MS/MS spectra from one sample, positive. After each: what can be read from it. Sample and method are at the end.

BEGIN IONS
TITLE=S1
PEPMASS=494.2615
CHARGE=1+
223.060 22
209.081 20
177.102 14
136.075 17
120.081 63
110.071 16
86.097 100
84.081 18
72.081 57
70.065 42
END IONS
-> Ion formula probably C23H36N5O7+. Confidence 0.69. Eluted at 3.0 min.

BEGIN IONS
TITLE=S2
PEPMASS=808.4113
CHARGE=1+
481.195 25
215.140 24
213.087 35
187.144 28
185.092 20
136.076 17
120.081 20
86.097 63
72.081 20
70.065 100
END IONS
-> C37H58N7O13+; most likely C37H57N7O13 as [M+H]+. No structure assigned. Confidence 0.73. Eluted at 3.1 min.

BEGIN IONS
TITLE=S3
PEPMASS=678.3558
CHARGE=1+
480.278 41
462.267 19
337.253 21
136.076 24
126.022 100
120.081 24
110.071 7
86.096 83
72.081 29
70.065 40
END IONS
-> Low-mass fragments fit 120.081 C8H10N+, 110.071 C5H8N3+, 86.096 C5H12N+, 72.081 C4H10N+, 70.065 C4H8N+. Often a marker: 120.081 (phenylalanine immonium), 86.096 (leucine or isoleucine immonium), 70.065 (proline immonium); isomers are possible. Eluted at 3.5 min.

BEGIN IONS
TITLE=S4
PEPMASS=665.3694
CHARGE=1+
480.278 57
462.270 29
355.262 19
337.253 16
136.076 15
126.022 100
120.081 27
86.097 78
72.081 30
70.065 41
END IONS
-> C31H57N2O11S+; most likely C31H53NO11S as [M+NH4]+. No structure assigned. A better scan would help confirm this. Confidence 0.72. Eluted at 3.6 min.

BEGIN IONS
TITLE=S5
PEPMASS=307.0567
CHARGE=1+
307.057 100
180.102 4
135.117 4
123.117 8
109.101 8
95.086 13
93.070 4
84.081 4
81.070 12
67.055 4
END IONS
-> Low-mass fragments fit 123.117 C9H15+, 109.101 C8H13+, 95.086 C7H11+, 93.070 C7H9+, 84.081 C5H10N+, 81.070 C6H9+, 67.055 C5H7+. Often a marker: 84.081 (lysine or pipecolate immonium); isomers are possible. Tentative formulas, best first: C14H15N2O2S2+ (score 0.71, explains 84%). Top candidate: [M+H]+ of C14H14N2O2S2. Eluted at 3.7 min.

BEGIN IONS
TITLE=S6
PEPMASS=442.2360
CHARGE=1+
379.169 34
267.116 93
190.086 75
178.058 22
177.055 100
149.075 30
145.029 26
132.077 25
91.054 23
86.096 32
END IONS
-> Low-mass fragments fit 91.054 C7H7+, 86.096 C5H12N+. Often a marker: 91.054 (benzyl or tropylium), 86.096 (leucine or isoleucine immonium); isomers are possible. Tentative formulas, best first: C21H36N3O5S+ (score 0.21, explains 97%). Eluted at 3.9 min.

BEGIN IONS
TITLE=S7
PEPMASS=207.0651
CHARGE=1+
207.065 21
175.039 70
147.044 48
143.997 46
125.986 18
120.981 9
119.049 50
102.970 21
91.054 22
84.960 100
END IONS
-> Losses from the precursor: CH4O to 175.039, C2H4O2 to 147.044. Composition C11H11O4+; not identified further. Class: Cinnamic acids and derivatives. Confidence 1.00. Eluted at 3.9 min.

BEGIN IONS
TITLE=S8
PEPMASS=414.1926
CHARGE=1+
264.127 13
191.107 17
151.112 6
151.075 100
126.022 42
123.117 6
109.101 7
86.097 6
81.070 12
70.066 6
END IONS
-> C20H32NO6S+; most likely C20H31NO6S as [M+H]+. No structure assigned. A better scan would help confirm this. Confidence 0.78. Eluted at 4.0 min.
Candidates for C20H31NO6S [M+H]+, with the chance of each: 13% Cc1c(O)cc2c(c1C)OC(C)(CCCC(C)C(=O)NCCS(=O)(=O)O)CC2 (in silico); 87% other
